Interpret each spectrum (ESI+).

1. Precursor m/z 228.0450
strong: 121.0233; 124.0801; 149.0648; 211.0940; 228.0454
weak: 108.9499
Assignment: Ranked ion formulas (unconfirmed): C6H15NO4PS+ 0.13. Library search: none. tR 363 s.

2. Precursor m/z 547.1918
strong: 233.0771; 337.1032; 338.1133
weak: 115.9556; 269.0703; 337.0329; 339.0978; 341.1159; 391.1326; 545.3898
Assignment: Ranked ion formulas (unconfirmed): C27H35N2O6S2+ 0.12. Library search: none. tR 364 s.

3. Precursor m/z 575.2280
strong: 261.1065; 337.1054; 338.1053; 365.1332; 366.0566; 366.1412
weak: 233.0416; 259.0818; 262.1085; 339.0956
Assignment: Assigned ions: 365.1332 C20H22NaO5+, 339.0956 C21H16NaO3+, 233.0416 C10H10NaO5+. Ion C31H36NaO9+, likely [M+Na]+ of C31H36O9; structure open. Confidence 0.77. tR 367 s.

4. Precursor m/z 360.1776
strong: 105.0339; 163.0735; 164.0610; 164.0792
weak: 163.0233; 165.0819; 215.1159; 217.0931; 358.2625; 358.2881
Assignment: The ion is C20H26NO5+. This scan alone may not settle the call. Some main peaks are unassigned, so the spectrum may be mixed. tR 369 s.

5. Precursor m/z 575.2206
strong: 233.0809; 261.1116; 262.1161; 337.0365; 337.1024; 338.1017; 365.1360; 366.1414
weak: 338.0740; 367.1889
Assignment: Ion C31H36NaO9+, likely [M+Na]+ of C31H36O9; structure open. This scan alone may not settle the call. Confidence 0.74. tR 372 s.

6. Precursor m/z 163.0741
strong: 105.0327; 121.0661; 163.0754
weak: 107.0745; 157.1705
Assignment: Tentative composition C10H11O2+. Confidence 0.68. tR 373 s.
Candidates for C10H10O2 [M+H]+, with the chance of each: 0.25 Benzoylacetone, CC(=O)CC(=O)c1ccccc1; 0.07 Allyl benzoate, C=CCOC(=O)c1ccccc1; 0.68 other

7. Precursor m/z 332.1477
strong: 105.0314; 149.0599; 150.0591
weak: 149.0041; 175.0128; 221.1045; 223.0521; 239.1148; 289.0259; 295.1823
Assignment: Ion C18H22NO5+, likely [M+NH4]+ of C18H18O5; structure open. This scan alone may not settle the call. Confidence 0.71. tR 387 s.
Candidates for C18H18O5 [M+NH4]+, with the chance of each: 0.32 Diethylene glycol dibenzoate, O=C(OCCOCCOC(=O)c1ccccc1)c1ccccc1; 0.68 other

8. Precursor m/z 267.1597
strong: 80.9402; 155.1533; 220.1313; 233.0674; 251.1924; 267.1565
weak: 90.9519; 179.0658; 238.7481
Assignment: The ion is C15H23O4+. This scan alone may not settle the call. tR 391 s.

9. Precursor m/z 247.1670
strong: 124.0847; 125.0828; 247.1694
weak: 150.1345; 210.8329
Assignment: Tentative composition C16H23O2+. This scan alone may not settle the call. Some main peaks are unassigned, so the spectrum may be mixed. tR 396 s.

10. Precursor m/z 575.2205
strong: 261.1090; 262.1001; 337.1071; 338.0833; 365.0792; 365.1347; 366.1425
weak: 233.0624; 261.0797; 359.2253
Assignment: Ion C31H36NaO9+, likely [M+Na]+ of C31H36O9; structure open. Confidence 0.73. tR 404 s.

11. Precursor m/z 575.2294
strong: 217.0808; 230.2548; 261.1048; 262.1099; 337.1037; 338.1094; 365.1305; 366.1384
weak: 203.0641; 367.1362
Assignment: Tentative composition C31H36NaO9+. This scan alone may not settle the call. Some main peaks are unassigned, so the spectrum may be mixed. tR 405 s.

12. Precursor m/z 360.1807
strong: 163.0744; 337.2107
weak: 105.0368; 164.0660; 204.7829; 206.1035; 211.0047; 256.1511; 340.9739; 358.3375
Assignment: [M+NH4]+ of C20H22O5; a weak lead is Di(propylene glycol) dibenzoate, CC(COCC(C)OC(=O)c1ccccc1)OC(=O)c1ccccc1 or something close to it. This scan alone may not settle the call. Confidence 0.60. tR 406 s.
Candidates for C20H22O5 [M+NH4]+, with the chance of each: 0.26 Di(propylene glycol) dibenzoate, CC(COCC(C)OC(=O)c1ccccc1)OC(=O)c1ccccc1; 0.09 2-(2-benzoyloxypropoxy)propyl benzoate, CC(COC(=O)c1ccccc1)OCC(C)OC(=O)c1ccccc1; 0.08 2-(1-benzoyloxypropan-2-yloxy)propyl benzoate, CC(COC(=O)c1ccccc1)OC(C)COC(=O)c1ccccc1; 0.06 3-(3-benzoyloxypropoxy)propyl benzoate, O=C(OCCCOCCCOC(=O)c1ccccc1)c1ccccc1; 0.51 other

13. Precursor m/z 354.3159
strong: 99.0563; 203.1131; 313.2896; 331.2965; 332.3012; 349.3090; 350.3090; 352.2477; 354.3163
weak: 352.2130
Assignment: By mass alone: 99.0563 C4H7N2O+. Formula: undetermined. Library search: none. tR 411 s.

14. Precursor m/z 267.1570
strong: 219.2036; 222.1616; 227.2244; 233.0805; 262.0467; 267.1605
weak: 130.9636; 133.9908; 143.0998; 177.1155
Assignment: Tentative composition C15H23O4+. This scan alone may not settle the call. tR 412 s.

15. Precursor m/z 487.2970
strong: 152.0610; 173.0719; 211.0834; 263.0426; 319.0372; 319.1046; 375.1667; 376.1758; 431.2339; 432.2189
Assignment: Neutral losses: C4H8 to 431.2339. Tentative composition C29H44O4P+. This scan alone may not settle the call. Some main peaks are unassigned, so the spectrum may be mixed. tR 413 s.

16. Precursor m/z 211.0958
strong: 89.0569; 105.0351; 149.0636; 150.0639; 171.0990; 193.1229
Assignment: The ion is C11H15O4+. This scan alone may not settle the call. Some main peaks are unassigned, so the spectrum may be mixed. tR 423 s.

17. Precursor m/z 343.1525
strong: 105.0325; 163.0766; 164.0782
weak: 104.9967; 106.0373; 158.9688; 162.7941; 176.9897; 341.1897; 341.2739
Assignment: Tentatively Di(propylene glycol) dibenzoate, CC(COCC(C)OC(=O)c1ccccc1)OC(=O)c1ccccc1 (C20H22O5, [M+H]+). This scan alone may not settle the call. Confidence 0.59. tR 425 s.
Candidates for C20H22O5 [M+H]+, with the chance of each: 0.59 Di(propylene glycol) dibenzoate, CC(COCC(C)OC(=O)c1ccccc1)OC(=O)c1ccccc1; 0.08 2-(2-benzoyloxypropoxy)propyl benzoate, CC(COC(=O)c1ccccc1)OCC(C)OC(=O)c1ccccc1; 0.05 3-(3-benzoyloxypropoxy)propyl benzoate, O=C(OCCCOCCCOC(=O)c1ccccc1)c1ccccc1; 0.28 other

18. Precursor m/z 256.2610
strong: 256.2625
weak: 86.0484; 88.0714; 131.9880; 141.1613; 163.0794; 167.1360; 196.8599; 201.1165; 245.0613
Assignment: Tentative composition C16H34NO+. This scan alone may not settle the call. tR 426 s.

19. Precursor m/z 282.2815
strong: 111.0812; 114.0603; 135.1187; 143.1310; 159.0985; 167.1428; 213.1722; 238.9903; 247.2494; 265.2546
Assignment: Neutral losses: NH3 to 265.2546. The ion is C18H36NO+. This scan alone may not settle the call. tR 436 s.

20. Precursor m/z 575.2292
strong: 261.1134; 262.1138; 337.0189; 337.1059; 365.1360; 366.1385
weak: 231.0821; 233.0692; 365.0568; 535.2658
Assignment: Tentative composition C31H36NaO9+. This scan alone may not settle the call. Confidence 0.66. tR 436 s.

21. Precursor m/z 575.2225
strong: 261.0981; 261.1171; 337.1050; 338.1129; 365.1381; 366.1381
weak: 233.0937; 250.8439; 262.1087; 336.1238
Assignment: Ion C31H36NaO9+, likely [M+Na]+ of C31H36O9; structure open. This scan alone may not settle the call. Confidence 0.73. tR 437 s.

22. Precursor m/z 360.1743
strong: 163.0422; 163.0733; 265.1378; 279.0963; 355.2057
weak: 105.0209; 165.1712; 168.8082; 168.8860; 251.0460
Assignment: Ranked ion formulas (unconfirmed): C19H26N3O2S+ 0.08. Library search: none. tR 438 s.

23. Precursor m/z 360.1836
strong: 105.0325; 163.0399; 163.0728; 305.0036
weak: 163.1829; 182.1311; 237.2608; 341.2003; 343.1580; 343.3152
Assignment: The ion is C20H26NO5+. This scan alone may not settle the call. Some main peaks are unassigned, so the spectrum may be mixed. tR 439 s.

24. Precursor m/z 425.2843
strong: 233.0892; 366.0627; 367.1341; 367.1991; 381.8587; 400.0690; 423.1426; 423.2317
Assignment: The ion is C22H42NaO6+. Another ion of the same compound would help confirm this. tR 445 s.

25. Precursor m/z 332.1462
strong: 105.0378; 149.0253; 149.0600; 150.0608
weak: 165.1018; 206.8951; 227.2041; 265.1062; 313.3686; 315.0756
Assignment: Ion C18H22NO5+, likely [M+NH4]+ of C18H18O5; structure open. This scan alone may not settle the call. Confidence 0.71. tR 451 s.
Candidates for C18H18O5 [M+NH4]+, with the chance of each: 0.32 Diethylene glycol dibenzoate, O=C(OCCOCCOC(=O)c1ccccc1)c1ccccc1; 0.68 other

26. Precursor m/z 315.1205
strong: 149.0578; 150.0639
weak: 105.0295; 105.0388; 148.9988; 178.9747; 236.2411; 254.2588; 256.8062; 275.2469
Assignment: The ion is C18H19O5+. This scan alone may not settle the call. Some main peaks are unassigned, so the spectrum may be mixed. tR 452 s.

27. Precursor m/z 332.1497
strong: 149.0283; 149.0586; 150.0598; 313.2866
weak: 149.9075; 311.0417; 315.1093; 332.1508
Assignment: Ion C18H22NO5+, likely [M+NH4]+ of C18H18O5; structure open. This scan alone may not settle the call. Confidence 0.71. tR 452 s.
Candidates for C18H18O5 [M+NH4]+, with the chance of each: 0.32 Diethylene glycol dibenzoate, O=C(OCCOCCOC(=O)c1ccccc1)c1ccccc1; 0.68 other

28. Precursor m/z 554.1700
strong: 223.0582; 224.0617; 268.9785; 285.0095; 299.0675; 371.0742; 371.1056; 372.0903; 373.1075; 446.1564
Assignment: [M+Na]+ of C26H30FN3O6S; a weak lead is Aseripide, CC(C(=O)O)c1cccc(NC(=O)NCC(=O)N2C(C(=O)OC(C)(C)C)CSC2c2ccccc2F)c1 or something close to it. This scan alone may not settle the call. Confidence 0.69. tR 460 s.
Candidates for C26H30FN3O6S [M+Na]+, with the chance of each: 0.27 Aseripide, CC(C(=O)O)c1cccc(NC(=O)NCC(=O)N2C(C(=O)OC(C)(C)C)CSC2c2ccccc2F)c1; 0.73 other

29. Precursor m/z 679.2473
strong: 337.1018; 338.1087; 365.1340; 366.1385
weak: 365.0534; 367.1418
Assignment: Ranked ion formulas (unconfirmed): C29H43O18+ 0.17. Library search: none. tR 461 s.

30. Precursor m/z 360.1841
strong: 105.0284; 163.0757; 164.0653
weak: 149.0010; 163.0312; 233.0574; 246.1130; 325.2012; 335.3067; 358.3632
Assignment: Tentative composition C17H30NO5S+. This scan alone may not settle the call. Confidence 0.72. tR 472 s.

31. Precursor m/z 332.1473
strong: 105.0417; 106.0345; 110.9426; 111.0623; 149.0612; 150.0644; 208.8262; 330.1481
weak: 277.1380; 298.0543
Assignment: The ion is C18H22NO5+. This scan alone may not settle the call. Confidence 0.94. tR 483 s.

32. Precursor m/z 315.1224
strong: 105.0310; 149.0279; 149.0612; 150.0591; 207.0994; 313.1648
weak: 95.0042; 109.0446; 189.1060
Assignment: Likely Diethylene glycol dibenzoate, O=C(OCCOCCOC(=O)c1ccccc1)c1ccccc1 (C18H18O5, [M+H]+). This scan alone may not settle the call. Confidence 0.87. tR 485 s.
Candidates for C18H18O5 [M+H]+, with the chance of each: 0.87 Diethylene glycol dibenzoate, O=C(OCCOCCOC(=O)c1ccccc1)c1ccccc1; 0.13 other

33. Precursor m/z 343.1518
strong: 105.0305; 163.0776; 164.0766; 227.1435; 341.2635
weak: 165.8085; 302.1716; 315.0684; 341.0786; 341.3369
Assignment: The ion is C20H23O5+. This scan alone may not settle the call. Some main peaks are unassigned, so the spectrum may be mixed. tR 489 s.

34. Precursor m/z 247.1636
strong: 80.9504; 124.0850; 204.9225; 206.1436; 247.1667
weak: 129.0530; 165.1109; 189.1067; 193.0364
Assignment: The ion is C12H19N6+. This scan alone may not settle the call. Some main peaks are unassigned, so the spectrum may be mixed. tR 492 s.

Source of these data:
Instrument: maXis
Method: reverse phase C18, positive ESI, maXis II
Run type: blank
Data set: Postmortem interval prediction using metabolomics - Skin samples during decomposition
